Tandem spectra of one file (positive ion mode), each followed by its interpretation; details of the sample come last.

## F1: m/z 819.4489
strong (>30%): 819.4492 [C42H68NaO14+ precursor]
medium (5-30%): 335.0272 343.0633 361.0725 [C12H18NaO11+] 362.0753
weak (<5%): 269.0647 [C12H13O7+] 418.2094 427.2151 [C18H35O11+] 427.7209
Interpretation: [M+Na]+ of C42H68O14; a weak lead is Soyasaponin III, CC1(C)CC(O)C2(C)CCC3(C)C(=CCC4C5(C)CCC(OC6OC(C(=O)O)C(O)C(O)C6OC6OC(CO)C(O)C(O)C6O)C(C)(CO)C5CCC43C)C2C1 or something close to it. Class: Prenol lipids. (p = 0.54). It comes off at 404 s.
Possible structures for C42H68O14 [M+Na]+ (probability): 54% Soyasaponin III, CC1(C)CC(O)C2(C)CCC3(C)C(=CCC4C5(C)CCC(OC6OC(C(=O)O)C(O)C(O)C6OC6OC(CO)C(O)C(O)C6O)C(C)(CO)C5CCC43C)C2C1; 6% CC1(C)CC2C3=CCC4C5(C)CCC(OC6OC(C(=O)O)C(O)C(O)C6OC6OC(CO)C(O)C(O)C6O)C(C)(CO)C5CCC4(C)C3(C)CCC2(C)CC1O; 6% CC1(C)CCC2(CO)C(O)CC3(C)C(=CCC4C5(C)CCC(OC6OC(C(=O)O)C(O)C(O)C6OC6OC(CO)C(O)C(O)C6O)C(C)(C)C5CCC43C)C2C1; 34% something else

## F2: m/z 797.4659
strong (>30%): 141.0176 [C6H5O4+] 203.1797 [C15H23+] 423.3609 [C30H47O+] 424.3625 441.3706 [C30H49O2+] 442.3751
medium (5-30%): 109.0999 [C8H13+] 135.1172 [C10H15+] 159.0291 161.1323 [C12H17+] 163.0590 [C6H11O5+] 177.1635 [C13H21+] 189.1617 201.1613 217.1935 [C16H25+] 219.1738 [C15H23O+] 221.1894 [C15H25O+] 229.1956 233.1902 [C16H25O+] 383.3303 [C27H43O+] 405.3501 [C30H45+] 599.3902 [C36H55O7+ (C6H14O7 lost)]
Interpretation: [M+H]+ of C42H68O14; a weak lead is Soyasaponin III, CC1(C)CC(O)C2(C)CCC3(C)C(=CCC4C5(C)CCC(OC6OC(C(=O)O)C(O)C(O)C6OC6OC(CO)C(O)C(O)C6O)C(C)(CO)C5CCC43C)C2C1 or something close to it. Class: Prenol lipids. (p = 0.67). It comes off at 405 s.
Possible structures for C42H68O14 [M+H]+ (probability): 67% Soyasaponin III, CC1(C)CC(O)C2(C)CCC3(C)C(=CCC4C5(C)CCC(OC6OC(C(=O)O)C(O)C(O)C6OC6OC(CO)C(O)C(O)C6O)C(C)(CO)C5CCC43C)C2C1; 7% CC1(C)CC2C3=CCC4C5(C)CCC(OC6OC(C(=O)O)C(O)C(O)C6OC6OC(CO)C(O)C(O)C6O)C(C)(CO)C5CCC4(C)C3(C)CCC2(C)CC1O; 26% something else

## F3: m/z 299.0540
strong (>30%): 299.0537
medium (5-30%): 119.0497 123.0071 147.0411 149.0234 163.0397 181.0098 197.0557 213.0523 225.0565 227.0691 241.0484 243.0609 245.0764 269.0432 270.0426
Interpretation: Mass differences fit CH2O to 269.0432, C3H2O3 to 213.0523. It comes off at 387 s.

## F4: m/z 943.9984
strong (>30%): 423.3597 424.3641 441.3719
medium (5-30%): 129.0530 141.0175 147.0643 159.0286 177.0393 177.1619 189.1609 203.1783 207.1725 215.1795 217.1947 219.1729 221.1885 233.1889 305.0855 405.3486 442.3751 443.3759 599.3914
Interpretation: Not annotated. It comes off at 394 s.

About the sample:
Species named by the depositors: Homo sapiens
Instrument: maXis
Preparation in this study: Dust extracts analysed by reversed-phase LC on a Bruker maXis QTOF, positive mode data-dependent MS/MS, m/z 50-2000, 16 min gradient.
Study: Mattress Dust
